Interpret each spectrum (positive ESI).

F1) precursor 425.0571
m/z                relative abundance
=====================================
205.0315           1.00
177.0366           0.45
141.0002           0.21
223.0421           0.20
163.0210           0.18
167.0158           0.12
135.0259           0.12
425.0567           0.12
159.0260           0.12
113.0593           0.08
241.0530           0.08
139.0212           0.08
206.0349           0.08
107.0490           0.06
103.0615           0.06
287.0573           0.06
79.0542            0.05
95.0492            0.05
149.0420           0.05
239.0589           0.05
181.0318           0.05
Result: Fragments with one fitting formula: 113.0593 C6H9O2+, 107.0490 C7H7O+, 95.0492 C6H7O+, 79.0542 C6H7+. No formula scored well. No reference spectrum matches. Retention 1.3 min.

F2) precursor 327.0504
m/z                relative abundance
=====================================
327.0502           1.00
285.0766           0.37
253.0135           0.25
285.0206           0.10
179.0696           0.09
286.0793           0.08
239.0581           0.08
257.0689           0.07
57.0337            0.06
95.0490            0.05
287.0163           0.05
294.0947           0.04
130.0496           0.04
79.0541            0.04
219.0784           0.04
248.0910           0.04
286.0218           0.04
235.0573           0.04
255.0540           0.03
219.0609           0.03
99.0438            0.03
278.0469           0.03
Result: Reads as metal adduct ion. Retention 1.3 min.

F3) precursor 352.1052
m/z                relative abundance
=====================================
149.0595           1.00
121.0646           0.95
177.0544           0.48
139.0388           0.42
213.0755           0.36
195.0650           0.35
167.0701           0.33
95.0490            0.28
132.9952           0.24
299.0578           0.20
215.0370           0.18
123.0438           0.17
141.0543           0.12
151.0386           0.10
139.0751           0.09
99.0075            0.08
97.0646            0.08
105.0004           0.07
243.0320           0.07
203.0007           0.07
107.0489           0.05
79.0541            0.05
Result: Probably not a sample metabolite as such: calcium adduct ion, CaC15H22NO6+. Retention 1.3 min.

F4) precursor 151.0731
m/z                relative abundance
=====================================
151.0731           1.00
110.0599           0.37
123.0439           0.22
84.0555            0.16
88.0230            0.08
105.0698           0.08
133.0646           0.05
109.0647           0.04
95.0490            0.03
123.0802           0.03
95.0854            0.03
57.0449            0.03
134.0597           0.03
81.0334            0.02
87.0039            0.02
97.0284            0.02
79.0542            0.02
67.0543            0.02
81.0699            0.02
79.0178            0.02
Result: Best ion formula, uncertain: C7H12NaO2+. This ion alone may not settle the call. Retention 1.3 min.

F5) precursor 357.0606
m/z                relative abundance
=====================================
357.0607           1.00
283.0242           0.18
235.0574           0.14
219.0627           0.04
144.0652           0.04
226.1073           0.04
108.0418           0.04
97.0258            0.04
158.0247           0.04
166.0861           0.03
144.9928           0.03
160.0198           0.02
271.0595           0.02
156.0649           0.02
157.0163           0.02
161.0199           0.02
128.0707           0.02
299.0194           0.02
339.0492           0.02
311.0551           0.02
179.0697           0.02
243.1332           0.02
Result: Best ion formula, uncertain: C13H18NaO8S+. This ion alone may not settle the call. Retention 1.2 min.
Fragment ions: m/z 357.0607 precursor; m/z 339.0492 C13H16NaO7S+ loss of H2O; m/z 311.0551 C12H16NaO6S+ loss of CH2O2; m/z 299.0194 C10H12NaO7S+ loss of C3H6O; m/z 283.0242 C10H12NaO6S+ loss of C3H6O2; m/z 235.0574 C10H12NaO5+; m/z 219.0627 C10H12NaO4+; m/z 179.0697 C10H11O3+; m/z 161.0199 C7H6NaO3+; m/z 157.0163 C3H9O5S+; m/z 144.9928 C3H6NaO3S+; m/z 97.0258 C3H6NaO2+

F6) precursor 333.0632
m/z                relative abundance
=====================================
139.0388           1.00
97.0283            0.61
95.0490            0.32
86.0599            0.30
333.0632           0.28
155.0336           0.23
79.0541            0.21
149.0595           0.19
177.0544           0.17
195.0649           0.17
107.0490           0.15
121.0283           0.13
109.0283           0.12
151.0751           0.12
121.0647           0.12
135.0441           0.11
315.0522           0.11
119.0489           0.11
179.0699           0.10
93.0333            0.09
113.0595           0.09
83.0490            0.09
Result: Probably not a sample metabolite as such: calcium adduct ion, CaC15H17O6+. Retention 1.4 min.

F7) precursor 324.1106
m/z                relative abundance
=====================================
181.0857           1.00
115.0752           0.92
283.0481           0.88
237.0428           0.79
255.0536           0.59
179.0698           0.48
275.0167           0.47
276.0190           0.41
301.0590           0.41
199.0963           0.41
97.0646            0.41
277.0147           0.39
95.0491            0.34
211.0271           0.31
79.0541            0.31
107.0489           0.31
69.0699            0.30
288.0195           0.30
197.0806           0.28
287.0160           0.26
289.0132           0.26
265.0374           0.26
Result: Mass differences fit C3H9N to 265.0374. Fragments with one fitting formula: 115.0752 C6H11O2+, 107.0489 C7H7O+, 97.0646 C6H9O+, 95.0491 C6H7O+, 79.0541 C6H7+, 69.0699 C5H9+. No formula scored well. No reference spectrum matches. Retention 1.2 min.

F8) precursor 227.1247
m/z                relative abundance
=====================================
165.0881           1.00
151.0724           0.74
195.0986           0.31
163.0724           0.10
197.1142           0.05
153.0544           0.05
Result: Mass differences fit CH4O to 195.0986. Ranked ion formulas (unconfirmed): C10H20NaO4+ 0.17. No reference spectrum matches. Retention 1.2 min.

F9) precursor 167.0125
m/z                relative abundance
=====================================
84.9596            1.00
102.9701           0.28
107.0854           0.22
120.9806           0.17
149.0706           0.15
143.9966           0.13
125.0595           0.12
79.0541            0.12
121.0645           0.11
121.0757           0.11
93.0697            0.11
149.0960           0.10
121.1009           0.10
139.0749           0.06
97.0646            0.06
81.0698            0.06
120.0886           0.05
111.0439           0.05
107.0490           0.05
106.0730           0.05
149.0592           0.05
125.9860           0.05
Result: Probably not a sample metabolite as such: calcium adduct ion, CaC5H7N2O2+. This scan alone may not settle the call. Retention 1.4 min.

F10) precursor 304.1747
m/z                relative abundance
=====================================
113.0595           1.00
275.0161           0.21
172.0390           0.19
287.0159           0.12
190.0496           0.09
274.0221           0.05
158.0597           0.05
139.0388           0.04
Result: Likely C=C(C)C(=O)OCCOCCOCCOC(=O)C(=C)C (C14H22O6, [M+NH4]+). Class: Carboxylic acids and derivatives. Retention 1.3 min.
Structure candidates for C14H22O6 [M+NH4]+, most likely first: C=C(C)C(=O)OCCOCCOCCOC(=O)C(=C)C, p=0.71; none of these, p=0.29
Fragment ions: m/z 158.0597 C10H8NO+; m/z 139.0388 C7H7O3+; m/z 113.0595 C6H9O2+ from *CCOC(=O)C(=C)C

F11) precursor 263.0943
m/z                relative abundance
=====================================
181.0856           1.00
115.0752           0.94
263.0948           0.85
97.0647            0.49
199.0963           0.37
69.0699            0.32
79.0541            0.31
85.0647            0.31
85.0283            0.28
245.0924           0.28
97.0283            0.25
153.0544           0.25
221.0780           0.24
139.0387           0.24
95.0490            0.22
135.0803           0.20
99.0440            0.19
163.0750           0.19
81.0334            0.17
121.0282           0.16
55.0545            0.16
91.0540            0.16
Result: Ranked ion formulas (unconfirmed): C11H19O5S+ 0.75. If right, neutral C11H18O5S, [M+H]+. Assuming C11H19O5S+: assigned ions: 199.0963 C10H15O4+, 181.0856 C10H13O3+, 163.0750 C10H11O2+, 153.0544 C8H9O3+, 139.0387 C7H7O3+, 135.0803 C9H11O+, 121.0282 C7H5O2+, 115.0752 C6H11O2+, 99.0440 C5H7O2+, 97.0647 C6H9O+, 97.0283 C5H5O2+, 95.0490 C6H7O+, 91.0540 C7H7+, 85.0647 C5H9O+, 85.0283 C4H5O2+, 81.0334 C5H5O+, 79.0541 C6H7+, 69.0699 C5H9+, 55.0545 C4H7+. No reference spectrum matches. Retention 1.3 min.

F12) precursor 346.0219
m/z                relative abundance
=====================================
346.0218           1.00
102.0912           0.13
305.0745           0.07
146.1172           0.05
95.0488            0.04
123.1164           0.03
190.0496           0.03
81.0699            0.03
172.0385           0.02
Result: Fragments with one fitting formula: 123.1164 C9H15+, 102.0912 C5H12NO+, 95.0488 C6H7O+, 81.0699 C6H9+. No formula scored well. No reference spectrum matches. Retention 1.3 min.

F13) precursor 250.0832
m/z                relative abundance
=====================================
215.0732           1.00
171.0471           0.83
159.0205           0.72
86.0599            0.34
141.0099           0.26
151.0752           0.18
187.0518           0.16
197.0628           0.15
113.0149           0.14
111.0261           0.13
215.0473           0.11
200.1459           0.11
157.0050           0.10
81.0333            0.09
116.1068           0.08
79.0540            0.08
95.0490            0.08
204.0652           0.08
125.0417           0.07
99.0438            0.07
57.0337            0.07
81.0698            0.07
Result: Mass differences fit H2O + NH3 to 215.0473, C3H9NO2 to 159.0205. Fragments with one fitting formula: 151.0752 C9H11O2+, 116.1068 C6H14NO+, 99.0438 C5H7O2+, 95.0490 C6H7O+, 86.0599 C4H8NO+, 81.0698 C6H9+, 81.0333 C5H5O+, 79.0540 C6H7+, 57.0337 C3H5O+. No formula scored well. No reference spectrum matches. Retention 1.3 min.

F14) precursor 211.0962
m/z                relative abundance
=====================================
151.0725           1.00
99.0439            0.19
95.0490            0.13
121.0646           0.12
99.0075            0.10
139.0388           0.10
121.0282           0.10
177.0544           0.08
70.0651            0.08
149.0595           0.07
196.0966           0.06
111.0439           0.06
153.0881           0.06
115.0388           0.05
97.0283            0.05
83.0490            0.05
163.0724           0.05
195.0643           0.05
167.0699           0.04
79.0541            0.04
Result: Likely formula C11H14O4 ([M+H]+, ion C11H15O4+). Much of the strong signal is not assigned to this ion. Retention 1.2 min.

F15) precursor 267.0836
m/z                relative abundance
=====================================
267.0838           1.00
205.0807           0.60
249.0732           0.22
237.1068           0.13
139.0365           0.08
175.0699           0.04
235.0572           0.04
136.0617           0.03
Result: Likely formula C11H16O6 ([M+Na]+, ion C11H16NaO6+). Retention 1.2 min.

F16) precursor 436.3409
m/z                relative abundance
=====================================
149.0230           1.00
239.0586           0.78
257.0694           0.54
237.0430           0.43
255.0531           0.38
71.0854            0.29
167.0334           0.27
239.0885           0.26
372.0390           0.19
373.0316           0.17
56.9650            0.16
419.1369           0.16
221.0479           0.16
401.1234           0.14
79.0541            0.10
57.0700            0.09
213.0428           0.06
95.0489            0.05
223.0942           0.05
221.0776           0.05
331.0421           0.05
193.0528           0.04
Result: Best ion formula, uncertain: C26H46NO4+. Retention 1.3 min.

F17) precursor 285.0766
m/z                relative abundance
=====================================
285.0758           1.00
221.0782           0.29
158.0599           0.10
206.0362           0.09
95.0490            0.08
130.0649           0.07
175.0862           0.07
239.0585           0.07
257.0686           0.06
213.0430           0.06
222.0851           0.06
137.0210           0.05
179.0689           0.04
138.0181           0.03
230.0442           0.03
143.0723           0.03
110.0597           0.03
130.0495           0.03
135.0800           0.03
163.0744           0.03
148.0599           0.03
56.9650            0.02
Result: Fragments with one fitting formula: 130.0649 C9H8N+, 130.0495 C5H8NO3+, 95.0490 C6H7O+. No formula scored well. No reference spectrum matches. Retention 1.3 min.

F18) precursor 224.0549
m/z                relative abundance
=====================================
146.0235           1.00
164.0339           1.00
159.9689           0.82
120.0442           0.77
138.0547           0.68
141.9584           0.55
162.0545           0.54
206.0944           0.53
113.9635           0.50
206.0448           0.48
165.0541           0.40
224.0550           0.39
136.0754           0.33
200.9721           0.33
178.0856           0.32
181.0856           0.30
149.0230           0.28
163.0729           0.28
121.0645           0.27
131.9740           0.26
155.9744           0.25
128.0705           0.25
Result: Tentatively 2-(2-carboxyacetamido)benzoic acid, O=C(O)CC(=O)Nc1ccccc1C(=O)O (C10H9NO5, [M+H]+). Retention 1.3 min.
Structure candidates for C10H9NO5 [M+H]+, most likely first: 2-(2-carboxyacetamido)benzoic acid, O=C(O)CC(=O)Nc1ccccc1C(=O)O, p=0.51; none of these, p=0.49
Fragment ions: m/z 224.0550 precursor; m/z 206.0448 C10H8NO4+ loss of H2O; m/z 165.0541 C9H9O3+ loss of CHNO2; m/z 164.0339 C8H6NO3+ loss of C2H4O2; m/z 162.0545 C9H8NO2+ loss of CH2O3; m/z 149.0230 C8H5O3+ loss of C2H5NO2; m/z 138.0547 C7H8NO2+ loss of C3H2O3; m/z 136.0754 C8H10NO+ loss of C2O4; m/z 121.0645 C8H9O+; m/z 120.0442 C7H6NO+

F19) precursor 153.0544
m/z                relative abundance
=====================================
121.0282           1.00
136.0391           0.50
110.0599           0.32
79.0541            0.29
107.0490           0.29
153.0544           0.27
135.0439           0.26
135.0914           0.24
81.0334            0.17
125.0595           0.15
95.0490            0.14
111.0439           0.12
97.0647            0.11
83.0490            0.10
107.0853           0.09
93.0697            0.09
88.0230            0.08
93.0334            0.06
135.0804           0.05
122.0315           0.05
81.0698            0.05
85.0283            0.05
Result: Likely formula C8H8O3 ([M+H]+, ion C8H9O3+). Retention 1.2 min.
Fragment ions: m/z 153.0544 precursor; m/z 135.0439 C8H7O2+ loss of H2O; m/z 125.0595 C7H9O2+ loss of CO; m/z 121.0282 C7H5O2+ loss of CH4O; m/z 111.0439 C6H7O2+ loss of C2H2O; m/z 107.0490 C7H7O+ loss of CH2O2; m/z 97.0647 C6H9O+ loss of C2O2; m/z 95.0490 C6H7O+ loss of C2H2O2; m/z 93.0334 C6H5O+ loss of C2H4O2; m/z 85.0283 C4H5O2+ loss of C4H4O; m/z 83.0490 C5H7O+ loss of C3H2O2; m/z 81.0698 C6H9+ loss of C2O3; m/z 81.0334 C5H5O+ loss of C3H4O2; m/z 79.0541 C6H7+ loss of C2H2O3

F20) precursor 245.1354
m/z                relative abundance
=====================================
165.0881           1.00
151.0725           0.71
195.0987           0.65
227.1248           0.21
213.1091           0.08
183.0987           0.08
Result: Likely formula C8H16N6O3 ([M+H]+, ion C8H17N6O3+). Retention 1.4 min.
Structure candidates for C8H16N6O3 [M+H]+, most likely first: COCNc1nc(NCO)nc(NCOC)n1, p=0.30; COCN(COC)c1nc(N)nc(NCO)n1, p=0.18; none of these, p=0.52
Fragment ions: m/z 227.1248 C8H15N6O2+ loss of H2O; m/z 213.1091 C7H13N6O2+ loss of CH4O; m/z 195.0987 C7H11N6O+ loss of CH6O2; m/z 183.0987 C6H11N6O+ loss of C2H6O2; m/z 165.0881 C6H9N6+ loss of C2H8O3

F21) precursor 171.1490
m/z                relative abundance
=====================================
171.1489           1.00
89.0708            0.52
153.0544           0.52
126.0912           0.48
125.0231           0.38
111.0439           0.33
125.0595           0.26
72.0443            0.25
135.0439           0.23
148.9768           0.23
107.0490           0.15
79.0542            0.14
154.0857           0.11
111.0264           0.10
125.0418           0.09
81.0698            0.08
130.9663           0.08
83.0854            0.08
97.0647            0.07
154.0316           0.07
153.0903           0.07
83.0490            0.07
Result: Ion formula C9H19N2O+; adduct and structure open. This scan alone may not settle the call. Retention 1.4 min.

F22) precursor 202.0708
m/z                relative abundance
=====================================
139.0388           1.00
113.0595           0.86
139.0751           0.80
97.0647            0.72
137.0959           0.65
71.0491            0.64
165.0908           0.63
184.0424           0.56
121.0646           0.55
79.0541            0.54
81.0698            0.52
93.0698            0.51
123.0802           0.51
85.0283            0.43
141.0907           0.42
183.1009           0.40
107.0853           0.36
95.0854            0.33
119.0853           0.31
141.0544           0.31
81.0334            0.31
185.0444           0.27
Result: Best ion formula, uncertain: C8H12NO5+. Retention 1.3 min.
Fragment ions: m/z 141.0544 C7H9O3+ loss of CH3NO2; m/z 139.0388 C7H7O3+ loss of CH5NO2; m/z 113.0595 C6H9O2+ loss of C2H3NO3; m/z 97.0647 C6H9O+; m/z 95.0854 C7H11+; m/z 93.0698 C7H9+; m/z 85.0283 C4H5O2+; m/z 81.0698 C6H9+; m/z 81.0334 C5H5O+; m/z 79.0541 C6H7+; m/z 71.0491 C4H7O+

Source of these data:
Sample origin: Alternaria
Acquired on: Q Exactive
Method: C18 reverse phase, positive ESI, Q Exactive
Material: fungal culture extract
Extract: ethyl acetate
Time: 3 weeks
Data set: Chemical and Genetic Fungal Diversity
